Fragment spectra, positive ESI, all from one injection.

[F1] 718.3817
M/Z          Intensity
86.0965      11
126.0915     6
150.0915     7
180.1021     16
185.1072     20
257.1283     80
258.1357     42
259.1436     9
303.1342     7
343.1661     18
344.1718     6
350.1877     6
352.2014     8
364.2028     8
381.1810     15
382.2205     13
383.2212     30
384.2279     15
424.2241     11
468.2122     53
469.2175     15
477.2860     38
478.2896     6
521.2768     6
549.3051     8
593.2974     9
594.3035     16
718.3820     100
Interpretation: By mass alone: 150.0915 C9H12NO+, 126.0915 C7H12NO+, 86.0965 C5H12N+. No formula scored well. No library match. Retention 170 s.

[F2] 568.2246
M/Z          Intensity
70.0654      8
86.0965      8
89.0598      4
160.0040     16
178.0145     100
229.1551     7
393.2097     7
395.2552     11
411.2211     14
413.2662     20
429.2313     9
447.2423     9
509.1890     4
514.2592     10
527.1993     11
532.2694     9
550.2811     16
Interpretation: By mass alone: 86.0965 C5H12N+, 70.0654 C4H8N+. No formula scored well. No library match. Retention 166 s.

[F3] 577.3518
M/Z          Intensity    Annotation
70.0655      4            C4H8N+
72.0813      5            C4H10N+
81.0703      3
86.0967      22           C5H12N+
93.0702      3
104.1074     5            C5H14NO+
107.0855     4
119.0856     3
120.0806     8            C8H10N+
138.0225     16           C3H8NO3S+
159.0938     3
159.1173     4
166.0871     3
170.0482     100          C4H12NO4S+
173.1319     3
199.1496     3
209.1331     13           C16H17+
213.1643     6            C16H21+
227.1445     5
227.1801     4            C17H23+
252.0910     3
295.2044     3
319.2435     16
337.2524     46           C16H37N2O3S+
338.2576     4
506.2932     84           C28H44NO5S+ (H9NO3 lost)
507.2988     10
524.3064     5            C28H46NO6S+ (2 H2O + NH3 lost)
Interpretation: Tentative composition C28H53N2O8S+. Likely class: Steroids and steroid derivatives. Retention 176 s.
Chance of each structure for C28H49NO8S [M+NH4]+: CC(CCC(=O)N(CCO)CCS(=O)(=O)O)C1CCC2C3C(O)CC4CC(O)CCC4(C)C3CC(O)C12C (0.22); not listed (0.78)

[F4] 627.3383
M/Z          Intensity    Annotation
55.0548      13           C4H7+
70.0654      3
83.0856      27           C6H11+
86.0965      5            C5H12N+
89.0597      4
108.0810     5            C7H10N+
124.0758     3
126.0914     100          C7H12NO+
127.0948     3
138.0913     4            C8H12NO+
148.0758     3
150.0915     31           C9H12NO+
164.0706     3
166.0863     94           C9H12NO2+
167.0898     4
168.1021     14           C9H14NO2+
184.0969     91           C9H14NO3+
185.1003     3
233.1653     3
273.1604     3
275.1749     13           C16H23N2O2+
291.1699     83           C16H23N2O3+
292.1721     6
293.1852     9            C16H25N2O3+
309.1801     25           C16H25N2O4+
359.1610     3
377.1710     4
466.2315     2
Interpretation: Ion C33H47N4O8+, likely [M+H]+ of C33H46N4O8; structure open. Likely class: Tetrapyrroles and derivatives. Retention 175 s.

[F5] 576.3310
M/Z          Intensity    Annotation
70.0655      14           C4H8N+
86.0965      25           C5H12N+
107.0857     5            C8H11+
119.0854     4            C9H11+
120.0807     9            C8H10N+
124.0062     5            C2H6NO3S+
128.0706     5            C6H10NO2+
131.0854     5            C10H11+
169.0278     18
208.0283     5            C6H10NO5S+
209.1325     30
211.1483     5            C16H19+
213.1634     5            C16H21+
227.1426     17           C16H19O+
241.1580     4            C17H21O+
255.1737     4
293.2276     5            C22H29+
319.2420     71
320.2456     4
329.1310     16
337.2519     72
338.2559     9
380.2960     10
488.2474     17
505.2729     100          C27H41N2O5S+ (H9NO3 lost)
506.2614     17
523.2824     4            C27H43N2O6S+ (2 H2O + NH3 lost)
541.2928     4            C27H45N2O7S+ (H2O + NH3 lost)
Interpretation: Tentative composition C27H50N3O8S+. This ion alone may not settle the call. Retention 169 s.

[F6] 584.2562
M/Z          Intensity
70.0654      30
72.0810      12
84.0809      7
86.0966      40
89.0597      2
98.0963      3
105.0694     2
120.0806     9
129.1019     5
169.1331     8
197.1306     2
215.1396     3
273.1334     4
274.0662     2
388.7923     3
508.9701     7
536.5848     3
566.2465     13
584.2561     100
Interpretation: Precursor loses H2O to 566.2465. By mass alone: 120.0806 C8H10N+, 98.0963 C6H12N+, 89.0597 C4H9O2+, 86.0966 C5H12N+, 84.0809 C5H10N+, 72.0810 C4H10N+, 70.0654 C4H8N+. No formula scored well. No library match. Retention 169 s.

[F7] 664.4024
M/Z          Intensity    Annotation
72.0810      16           C4H10N+
86.0964      5            C5H12N+
120.0807     100          C8H10N+
121.0841     3
129.1021     9            C6H13N2O+
157.0972     4
191.1181     5            C11H15N2O+
219.1129     9            C12H15N2O2+
228.1346     3
231.1706     2
261.1230     62           C14H17N2O3+
262.1265     5
276.1336     17           C14H18N3O3+
304.1645     3
332.1600     52           C17H22N3O4+
333.1632     4
347.2074     2
375.2042     2
389.1818     78           C19H25N4O5+
390.1849     8
460.2551     3
488.2499     14           C24H34N5O6+
Interpretation: Ion C32H54N7O8+, likely [M+NH4]+ of C32H50N6O8; structure open. Likely class: Polypeptides. Retention 165 s.

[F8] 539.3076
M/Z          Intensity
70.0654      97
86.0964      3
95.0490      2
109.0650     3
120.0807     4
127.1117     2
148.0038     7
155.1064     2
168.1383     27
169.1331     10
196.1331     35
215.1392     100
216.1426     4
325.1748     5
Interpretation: By mass alone: 168.1383 C10H18NO+, 70.0654 C4H8N+. No formula scored well. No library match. Retention 167 s.

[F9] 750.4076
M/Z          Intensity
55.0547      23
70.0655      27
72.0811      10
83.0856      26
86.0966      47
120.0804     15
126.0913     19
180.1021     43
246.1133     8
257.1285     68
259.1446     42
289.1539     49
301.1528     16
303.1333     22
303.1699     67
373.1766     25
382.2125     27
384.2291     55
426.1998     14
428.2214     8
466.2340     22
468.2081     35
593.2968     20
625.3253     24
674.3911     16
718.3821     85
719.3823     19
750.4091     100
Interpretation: Precursor loses CH4O to 718.3821. By mass alone: 126.0913 C7H12NO+, 120.0804 C8H10N+, 86.0966 C5H12N+, 83.0856 C6H11+, 72.0811 C4H10N+, 70.0655 C4H8N+, 55.0547 C4H7+. No formula scored well. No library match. Retention 171 s.

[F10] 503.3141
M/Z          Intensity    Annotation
81.0700      3
86.0965      13           C5H12N+
89.0597      8
107.0855     3
120.0808     42           C8H10N+
121.0842     7
121.1013     6            C9H13+
126.0220     17           C2H8NO3S+
133.0859     5
135.1169     4            C10H15+
147.1169     4
161.1326     5            C12H17+
175.1481     7            C13H19+
201.1639     15           C15H21+
219.1127     4            C12H15N2O2+
261.1229     17           C14H17N2O3+
262.1280     6
276.1335     4
283.2417     18
307.2415     9
325.2525     21           C23H33O+
332.1601     13
333.1664     4
345.1450     4
389.1834     7
450.2674     100          C25H40NO4S+ (2 H2O + NH3 lost)
451.2715     12
468.2790     10           C25H42NO5S+ (H2O + NH3 lost)
Interpretation: Tentatively CC(CC(=O)NCCS(=O)(=O)O)C1CCC2C3C(O)CC4CC(O)CCC4(C)C3CCC12C (C25H43NO6S, [M+NH4]+). Retention 173 s.
Chance of each structure for C25H43NO6S [M+NH4]+: CC(CC(=O)NCCS(=O)(=O)O)C1CCC2C3C(O)CC4CC(O)CCC4(C)C3CCC12C (0.55); CC(CC(=O)NCCS(=O)(=O)O)C1CCC2C1C(C)CC1C2C(O)CC2CC(O)CCC21C (0.11); not listed (0.34)

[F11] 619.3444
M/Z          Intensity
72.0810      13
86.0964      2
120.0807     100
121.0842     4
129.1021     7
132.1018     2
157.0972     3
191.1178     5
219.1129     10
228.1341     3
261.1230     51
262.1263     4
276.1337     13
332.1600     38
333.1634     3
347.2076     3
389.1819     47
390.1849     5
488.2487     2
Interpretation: By mass alone: 129.1021 C6H13N2O+, 120.0807 C8H10N+, 72.0810 C4H10N+. No formula scored well. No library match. Retention 165 s.

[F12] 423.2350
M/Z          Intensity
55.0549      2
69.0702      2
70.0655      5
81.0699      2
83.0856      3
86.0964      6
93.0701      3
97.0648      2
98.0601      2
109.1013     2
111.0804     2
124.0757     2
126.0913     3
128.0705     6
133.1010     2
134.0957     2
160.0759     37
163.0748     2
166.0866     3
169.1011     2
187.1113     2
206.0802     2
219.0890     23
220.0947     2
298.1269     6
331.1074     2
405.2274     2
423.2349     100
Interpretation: By mass alone: 133.1010 C10H13+, 128.0705 C6H10NO2+, 126.0913 C7H12NO+, 93.0701 C7H9+, 86.0964 C5H12N+, 83.0856 C6H11+, 81.0699 C6H9+, 70.0655 C4H8N+, 55.0549 C4H7+. No formula scored well. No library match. Retention 172 s.

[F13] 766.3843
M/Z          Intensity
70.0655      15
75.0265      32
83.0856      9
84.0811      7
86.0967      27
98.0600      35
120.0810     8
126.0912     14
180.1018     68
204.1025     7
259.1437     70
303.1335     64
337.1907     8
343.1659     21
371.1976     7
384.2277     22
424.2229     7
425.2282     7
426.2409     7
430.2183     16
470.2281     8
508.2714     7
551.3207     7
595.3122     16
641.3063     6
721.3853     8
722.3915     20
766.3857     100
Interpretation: By mass alone: 126.0912 C7H12NO+, 120.0810 C8H10N+, 98.0600 C5H8NO+, 86.0967 C5H12N+, 84.0811 C5H10N+, 83.0856 C6H11+, 70.0655 C4H8N+. No formula scored well. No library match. Retention 178 s.

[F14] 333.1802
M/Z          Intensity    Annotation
67.0543      4
79.0544      4            C6H7+
81.0702      6            C6H9+
91.0542      4            C7H7+
93.0700      6            C7H9+
95.0855      5            C7H11+
105.0701     7            C8H9+
107.0850     4
109.0649     4            C7H9O+
119.0854     5            C9H11+
120.0809     7            C8H10N+
131.0854     5            C10H11+
145.1011     5            C11H13+
162.0909     5            C10H12NO+
227.1184     4            C14H15N2O+
228.1245     5
241.1336     5            C15H17N2O+ (C3H8O3 lost)
243.1491     6            C15H19N2O+ (C3H6O3 lost)
245.1292     7            C14H17N2O2+ (C4H8O2 lost)
257.1647     100          C16H21N2O+ (C2H4O3 lost)
258.1680     8
260.1511     10
273.0688     19
297.1818     4
301.0638     6
301.1538     34           C17H21N2O3+ (CH4O lost)
302.1624     12           C17H22N2O3+•
333.1795     55           C18H25N2O4+ (precursor)
Interpretation: Ion C18H25N2O4+, likely [M+H]+ of C18H24N2O4; structure open. A better scan would help confirm this. Retention 166 s.

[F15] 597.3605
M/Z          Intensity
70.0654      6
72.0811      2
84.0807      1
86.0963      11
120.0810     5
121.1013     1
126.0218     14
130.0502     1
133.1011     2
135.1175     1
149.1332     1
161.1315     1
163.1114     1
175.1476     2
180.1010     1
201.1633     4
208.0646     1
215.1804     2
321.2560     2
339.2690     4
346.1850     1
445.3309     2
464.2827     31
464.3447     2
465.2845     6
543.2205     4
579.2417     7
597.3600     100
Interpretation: By mass alone: 133.1011 C10H13+, 120.0810 C8H10N+, 86.0963 C5H12N+, 72.0811 C4H10N+, 70.0654 C4H8N+. No formula scored well. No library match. Retention 167 s.

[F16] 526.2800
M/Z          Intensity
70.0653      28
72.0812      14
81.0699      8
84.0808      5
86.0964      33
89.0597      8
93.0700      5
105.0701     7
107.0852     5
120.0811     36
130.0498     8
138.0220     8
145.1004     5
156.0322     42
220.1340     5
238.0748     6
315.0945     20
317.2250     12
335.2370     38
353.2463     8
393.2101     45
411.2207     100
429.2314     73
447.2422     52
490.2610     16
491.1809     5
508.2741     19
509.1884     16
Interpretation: Precursor loses 2 H2O to 490.2610. By mass alone: 130.0498 C5H8NO3+, 120.0811 C8H10N+, 107.0852 C8H11+, 105.0701 C8H9+, 89.0597 C4H9O2+, 86.0964 C5H12N+, 84.0808 C5H10N+, 81.0699 C6H9+, 72.0812 C4H10N+, 70.0653 C4H8N+. Formula candidates: C27H44NO7S+, score 0.19. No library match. Retention 164 s.

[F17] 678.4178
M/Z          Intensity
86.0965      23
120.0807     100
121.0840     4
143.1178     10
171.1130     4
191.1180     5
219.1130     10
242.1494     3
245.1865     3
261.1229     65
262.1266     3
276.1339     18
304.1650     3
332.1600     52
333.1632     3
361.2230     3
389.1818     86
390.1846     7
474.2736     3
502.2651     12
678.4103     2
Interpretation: Tentative composition C30H62NO15+. What was isolated is the M+2 isotope of that ion. Retention 174 s.

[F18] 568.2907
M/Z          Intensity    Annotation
86.0965      3
160.0039     13           C3H7NNaO3S+
178.0145     100          C3H9NNaO4S+
214.0141     2
337.2522     2
377.2437     3
395.2557     25
396.2590     2
413.2661     32           C24H38NaO4+
414.2704     3
496.2472     4
514.2591     13
532.2698     17
533.2737     2
550.2808     16           C27H45NNaO7S+ (H2O lost)
551.2852     2
568.2909     10           C27H47NNaO8S+ (precursor)
Interpretation: Tentatively CC(CCC(=O)NC(CO)CS(=O)(=O)O)C1CCC2C3C(O)CC4CC(O)CCC4(C)C3CC(O)C12C (C27H47NO8S, [M+Na]+). Likely class: Steroids and steroid derivatives. Retention 168 s.
Chance of each structure for C27H47NO8S [M+Na]+: CC(CCC(=O)NC(CO)CS(=O)(=O)O)C1CCC2C3C(O)CC4CC(O)CCC4(C)C3CC(O)C12C (0.70); not listed (0.30)

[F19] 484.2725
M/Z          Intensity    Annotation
55.0548      16           C4H7+
70.0655      19           C4H8N+
83.0857      33           C6H11+
86.0965      24           C5H12N+
119.0494     10           C8H7O+
120.0808     35           C8H10N+
126.0219     100          C2H8NO3S+
126.0912     37           C7H12NO+
180.1020     12           C10H14NO2+
252.1020     15           C16H14NO2+
254.1179     12           C16H16NO2+
263.1790     13           C20H23+
284.1281     17
285.1314     9
286.1433     10
296.1273     24
299.2373     13           C21H31O+
312.1221     52
313.1254     24
314.1378     30
315.1413     16
323.2368     31           C23H31O+
340.1185     35
341.1215     18
341.2477     25           C23H33O2+
358.1291     32
359.1322     12
466.2631     34           C25H40NO5S+ (H2O lost)
Interpretation: Tentative composition C25H42NO6S+. Retention 162 s.

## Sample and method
Source given for the study: environmental samples
Acquired on: Q Exactive
Preparation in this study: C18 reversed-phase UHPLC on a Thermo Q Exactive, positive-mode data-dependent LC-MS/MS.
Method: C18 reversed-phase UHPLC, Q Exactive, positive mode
Data set: EMP 500 Metabolomics
Tags: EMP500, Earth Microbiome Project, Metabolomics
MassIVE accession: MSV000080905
